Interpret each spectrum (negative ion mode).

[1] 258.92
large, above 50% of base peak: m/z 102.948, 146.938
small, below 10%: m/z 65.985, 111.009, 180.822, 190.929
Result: Reads as inorganic or metal-containing ion. Estimated probability 0.80. Elutes at 6.0 min. Energy setting: 30.

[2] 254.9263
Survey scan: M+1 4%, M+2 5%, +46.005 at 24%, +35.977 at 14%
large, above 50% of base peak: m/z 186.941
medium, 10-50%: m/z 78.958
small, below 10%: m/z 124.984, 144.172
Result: Reads as inorganic or metal-containing ion. Estimated probability 0.65. Elutes at 6.0 min. Energy setting: 30.

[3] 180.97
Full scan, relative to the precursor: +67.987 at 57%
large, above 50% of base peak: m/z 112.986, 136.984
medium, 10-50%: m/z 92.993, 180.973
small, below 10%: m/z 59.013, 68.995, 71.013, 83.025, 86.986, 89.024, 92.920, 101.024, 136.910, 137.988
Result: Reads as inorganic or metal-containing ion. Estimated probability 0.80. Elutes at 6.0 min. Energy setting: 30.

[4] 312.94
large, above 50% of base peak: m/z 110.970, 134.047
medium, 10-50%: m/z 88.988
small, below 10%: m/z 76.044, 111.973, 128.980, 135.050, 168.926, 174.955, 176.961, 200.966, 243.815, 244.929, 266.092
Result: Reads as inorganic or metal-containing ion. Estimated probability 0.80. Elutes at 6.0 min. Energy setting: 30.

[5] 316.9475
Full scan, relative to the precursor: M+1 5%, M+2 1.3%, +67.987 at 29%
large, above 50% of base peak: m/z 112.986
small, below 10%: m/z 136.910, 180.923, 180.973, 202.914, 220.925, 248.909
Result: Reads as inorganic or metal-containing ion. Estimated probability 0.80. Elutes at 6.1 min. Energy setting: 30.

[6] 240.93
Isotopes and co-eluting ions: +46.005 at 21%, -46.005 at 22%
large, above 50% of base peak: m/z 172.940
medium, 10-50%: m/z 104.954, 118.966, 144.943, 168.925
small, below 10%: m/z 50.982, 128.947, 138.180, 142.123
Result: Reads as inorganic or metal-containing ion. Estimated probability 0.80. Elutes at 6.1 min. Energy setting: 30.

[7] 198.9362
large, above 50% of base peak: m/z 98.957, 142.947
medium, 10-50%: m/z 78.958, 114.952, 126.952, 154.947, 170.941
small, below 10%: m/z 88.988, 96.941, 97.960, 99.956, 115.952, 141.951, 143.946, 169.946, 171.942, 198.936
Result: Reads as inorganic or metal-containing ion. Estimated probability 0.80. Elutes at 6.1 min. Energy setting: 30.

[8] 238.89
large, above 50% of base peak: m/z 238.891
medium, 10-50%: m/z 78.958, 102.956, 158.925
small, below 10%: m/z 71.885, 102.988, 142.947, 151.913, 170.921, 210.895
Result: Reads as inorganic or metal-containing ion. Estimated probability 0.80. Elutes at 6.1 min. Energy setting: 30.

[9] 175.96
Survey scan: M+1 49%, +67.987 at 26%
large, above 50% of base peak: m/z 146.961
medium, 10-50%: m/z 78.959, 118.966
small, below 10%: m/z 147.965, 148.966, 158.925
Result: Reads as inorganic or metal-containing ion. Estimated probability 0.80. Elutes at 6.1 min. Energy setting: 30.

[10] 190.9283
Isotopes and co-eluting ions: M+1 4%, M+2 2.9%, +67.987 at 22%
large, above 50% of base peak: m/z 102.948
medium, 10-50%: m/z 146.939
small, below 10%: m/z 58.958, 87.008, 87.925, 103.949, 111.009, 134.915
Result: Reads as inorganic or metal-containing ion. Estimated probability 0.80. Elutes at 6.1 min. Energy setting: 30.

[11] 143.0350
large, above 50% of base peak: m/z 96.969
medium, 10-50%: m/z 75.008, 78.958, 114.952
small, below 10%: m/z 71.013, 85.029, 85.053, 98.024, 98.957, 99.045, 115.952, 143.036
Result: Small ions: 99.045 C5H7O2-, 85.029 C4H5O2-. No confident formula. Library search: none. The spectrum may be mixed. Elutes at 6.1 min. Energy setting: 30.

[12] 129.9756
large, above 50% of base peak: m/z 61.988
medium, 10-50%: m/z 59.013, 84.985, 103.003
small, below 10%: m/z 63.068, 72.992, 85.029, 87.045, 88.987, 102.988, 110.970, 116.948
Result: Reads as inorganic or metal-containing ion. Estimated probability 0.80. The spectrum may be mixed. Elutes at 6.1 min. Energy setting: 30.

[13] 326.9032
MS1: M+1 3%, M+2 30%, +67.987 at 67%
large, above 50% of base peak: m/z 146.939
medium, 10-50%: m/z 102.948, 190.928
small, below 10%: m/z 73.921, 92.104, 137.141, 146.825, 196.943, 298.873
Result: Reads as inorganic or metal-containing ion. Estimated probability 0.80. Elutes at 6.1 min. Energy setting: 30.

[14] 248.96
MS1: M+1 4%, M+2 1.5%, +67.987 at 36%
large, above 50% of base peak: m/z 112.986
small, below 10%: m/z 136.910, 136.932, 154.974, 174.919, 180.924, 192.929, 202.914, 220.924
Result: Reads as inorganic or metal-containing ion. Estimated probability 0.80. Elutes at 6.1 min. Energy setting: 30.

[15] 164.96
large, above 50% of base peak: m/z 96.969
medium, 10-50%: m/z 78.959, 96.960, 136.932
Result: Reads as inorganic or metal-containing ion. Estimated probability 0.80. Elutes at 6.1 min. Energy setting: 30.

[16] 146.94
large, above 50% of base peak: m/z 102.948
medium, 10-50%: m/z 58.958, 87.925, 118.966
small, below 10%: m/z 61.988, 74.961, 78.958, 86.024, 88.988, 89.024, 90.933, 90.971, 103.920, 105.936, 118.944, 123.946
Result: Reads as inorganic or metal-containing ion. Estimated probability 0.80. Elutes at 6.2 min. Energy setting: 30.

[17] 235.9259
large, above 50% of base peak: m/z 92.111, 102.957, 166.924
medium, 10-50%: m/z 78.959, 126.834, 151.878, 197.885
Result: Reads as inorganic or metal-containing ion. Estimated probability 0.65. Elutes at 6.2 min. Energy setting: 30.

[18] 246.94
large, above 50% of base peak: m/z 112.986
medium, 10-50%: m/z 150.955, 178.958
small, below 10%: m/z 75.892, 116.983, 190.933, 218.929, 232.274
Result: Reads as inorganic or metal-containing ion. Estimated probability 0.80. Elutes at 6.2 min. Energy setting: 30.

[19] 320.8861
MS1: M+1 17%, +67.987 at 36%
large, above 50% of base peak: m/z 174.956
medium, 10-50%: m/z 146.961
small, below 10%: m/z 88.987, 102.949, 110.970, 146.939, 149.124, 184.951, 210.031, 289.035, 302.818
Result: Reads as inorganic or metal-containing ion. Estimated probability 0.80. Elutes at 6.2 min. Energy setting: 30.

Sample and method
Species: Zea mays
Acquired on: Thermo Q Exactive Orbitrap
Sample: material: Maize kernel; treatment: control temperature (normal day / normal night); method: negative mode; time: 16 days after pollination; chromatography: Reversed phase; ACE Excel 2 C18-PFP (100 x 2.1mm, 2um)
Study: 2014 Biotron Experiment Metabolites
